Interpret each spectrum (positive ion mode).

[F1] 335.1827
(109.064 4) C7H9O+
(125.060 2) C7H9O2+
(137.059 3) C8H9O2+
(167.071 6) C9H11O3+
(175.074 2)
(307.098 2)
(333.168 10)
(333.210 2)
(335.183 100) C17H28NaO5+ (precursor)
ID: Best ion formula, uncertain: C17H28NaO5+. tR 4.9 min.
Chance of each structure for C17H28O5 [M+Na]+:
CC(=O)CCC(C)CCCOC(=O)C1CCCCC1C(=O)O: 0.20
something else: 0.80

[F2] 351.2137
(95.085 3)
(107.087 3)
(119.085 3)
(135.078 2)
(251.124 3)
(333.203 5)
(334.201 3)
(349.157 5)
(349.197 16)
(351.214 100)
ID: Best ion formula, uncertain: C18H32NaO5+. tR 4.9 min.

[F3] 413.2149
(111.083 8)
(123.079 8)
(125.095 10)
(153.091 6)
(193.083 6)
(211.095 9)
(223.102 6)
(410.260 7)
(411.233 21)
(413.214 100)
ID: No formula scored well. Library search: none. tR 5.0 min.

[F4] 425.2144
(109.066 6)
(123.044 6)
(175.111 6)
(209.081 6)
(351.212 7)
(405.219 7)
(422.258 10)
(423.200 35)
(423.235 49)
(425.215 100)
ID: Precursor loses C2H2O3 to 351.212. No formula scored well. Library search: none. tR 5.0 min.

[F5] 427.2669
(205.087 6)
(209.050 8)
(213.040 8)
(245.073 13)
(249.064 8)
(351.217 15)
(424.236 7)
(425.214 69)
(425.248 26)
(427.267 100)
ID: No formula scored well. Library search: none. tR 5.0 min.

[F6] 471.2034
(137.061 38)
(161.061 30)
(162.068 21) C10H10O2+•
(235.075 34) C16H11O2+
(255.102 20) C16H15O3+
(267.106 17) C10H19O8+
(277.123 15) C19H17O2+
(309.150 100) C20H21O3+
(310.153 28)
(469.248 24)
ID: Best ion formula, uncertain: C26H31O8+. tR 5.0 min.

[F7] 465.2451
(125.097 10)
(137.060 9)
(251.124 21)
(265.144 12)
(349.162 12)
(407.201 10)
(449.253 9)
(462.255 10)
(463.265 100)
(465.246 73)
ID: Low-mass fragments fit 125.097 C8H13O+. No formula scored well. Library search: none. tR 5.0 min.

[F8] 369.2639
(107.086 11) C8H11+
(109.102 21) C8H13+
(111.080 15) C7H11O+
(119.086 17) C9H11+
(147.116 25) C11H15+
(151.112 30) C10H15O+
(161.132 11) C12H17+
(277.215 21) C18H29O2+
(287.116 16)
(367.208 100)
ID: C21H37O5+; most likely C21H36O5 as [M+H]+. No structure assigned. tR 5.0 min.

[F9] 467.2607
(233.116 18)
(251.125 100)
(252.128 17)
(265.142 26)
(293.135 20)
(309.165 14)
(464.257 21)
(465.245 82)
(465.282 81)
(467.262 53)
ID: C23H40NaO8+; most likely C23H40O8 as [M+Na]+. No structure assigned. tR 5.1 min.

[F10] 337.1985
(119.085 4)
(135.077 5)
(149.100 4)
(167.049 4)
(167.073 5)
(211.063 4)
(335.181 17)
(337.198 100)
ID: Best ion formula, uncertain: C17H30NaO5+. This scan alone may not settle the call. tR 5.1 min.

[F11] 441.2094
(197.077 10) C8H14NaO4+
(211.096 12) C11H15O4+
(245.136 6)
(253.101 7)
(267.122 12)
(438.249 7)
(438.291 5)
(439.230 11)
(439.265 7)
(441.210 100) C20H34NaO9+ (precursor)
ID: Best ion formula, uncertain: C20H34NaO9+. tR 5.2 min.

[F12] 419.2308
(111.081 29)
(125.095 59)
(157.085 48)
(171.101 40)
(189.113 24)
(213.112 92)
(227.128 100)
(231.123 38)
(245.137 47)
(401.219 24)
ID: Precursor loses H2O to 401.219. Formula candidates: C20H35O9+ 0.56. Top candidate: [M+H]+ of C20H34O9. Assuming C20H35O9+: fragments: 401.219 C20H33O8+, 245.137 C12H21O5+, 231.123 C11H19O5+, 227.128 C12H19O4+, 213.112 C11H17O4+, 189.113 C9H17O4+, 171.101 C9H15O3+, 157.085 C8H13O3+, 125.095 C8H13O+, 111.081 C7H11O+. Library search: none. tR 5.2 min.

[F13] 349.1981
(123.080 12) C8H11O+
(125.059 12) C7H9O2+
(135.079 5) C7H12NaO+
(147.079 6)
(175.073 6) C9H12NaO2+
(193.084 5) C9H14NaO3+
(249.111 5) C12H18NaO4+
(291.157 5)
(347.182 9)
(349.198 100) C18H30NaO5+ (precursor)
ID: Best ion formula, uncertain: C18H30NaO5+. This scan alone may not settle the call. tR 5.2 min.

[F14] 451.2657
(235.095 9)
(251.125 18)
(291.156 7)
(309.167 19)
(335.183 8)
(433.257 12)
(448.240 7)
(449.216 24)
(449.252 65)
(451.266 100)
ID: Best ion formula, uncertain: C23H40NaO7+. tR 5.2 min.

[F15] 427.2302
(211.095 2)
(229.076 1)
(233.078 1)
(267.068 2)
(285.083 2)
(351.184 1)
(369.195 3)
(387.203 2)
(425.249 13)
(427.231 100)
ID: Composition C20H36NaO8+; not identified further. Another ion of the same compound would help confirm this. tR 5.3 min.

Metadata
Sample origin: Homo sapiens
Acquired on: maXis
Study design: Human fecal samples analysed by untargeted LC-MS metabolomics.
Preparation in this study: C18 reversed-phase UPLC coupled to Bruker Daltonics maXis Impact QTOF mass spectrometer.
Sample: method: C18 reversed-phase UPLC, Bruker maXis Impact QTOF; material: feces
Title: ONR - Human- QTOF
